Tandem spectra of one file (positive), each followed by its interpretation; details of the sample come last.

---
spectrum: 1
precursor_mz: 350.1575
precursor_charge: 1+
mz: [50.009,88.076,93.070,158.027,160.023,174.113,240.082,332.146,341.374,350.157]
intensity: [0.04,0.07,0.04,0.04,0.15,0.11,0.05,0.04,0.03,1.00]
Ion C16H25NNaO6+, likely [M+Na]+ of C16H25NO6; structure open. Likely class: Carboxylic acids and derivatives. This ion alone may not settle the call. Estimated probability 0.82. Retention time: 3.8 min.
Peaks: m/z 350.157 C16H25NNaO6+ precursor; m/z 174.113 C8H16NO3+; m/z 160.023 C3H7NNaO5+; m/z 93.070 C7H9+; m/z 88.076 C4H10NO+

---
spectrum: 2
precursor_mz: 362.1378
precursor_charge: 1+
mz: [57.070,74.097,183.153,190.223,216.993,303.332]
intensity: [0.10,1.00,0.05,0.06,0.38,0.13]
Low-mass fragments fit 74.097 C4H12N+. No confident formula. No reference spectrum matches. Retention time: 11.3 min.

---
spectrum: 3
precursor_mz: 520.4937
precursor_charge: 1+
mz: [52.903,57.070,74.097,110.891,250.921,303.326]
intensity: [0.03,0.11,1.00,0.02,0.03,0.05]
Low-mass fragments fit 74.097 C4H12N+, 57.070 C4H9+. No confident formula. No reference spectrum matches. Retention time: 12.0 min.

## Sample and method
Mass spectrometer: Q Exactive HF
Preparation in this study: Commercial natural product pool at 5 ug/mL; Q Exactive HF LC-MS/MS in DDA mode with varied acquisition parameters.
Dose: 5 ug/mL
Method: DDA, Top 10
Material: commercial natural products pool
Study: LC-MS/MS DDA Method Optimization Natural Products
Tags: Natural compounds, Parameters, DDA
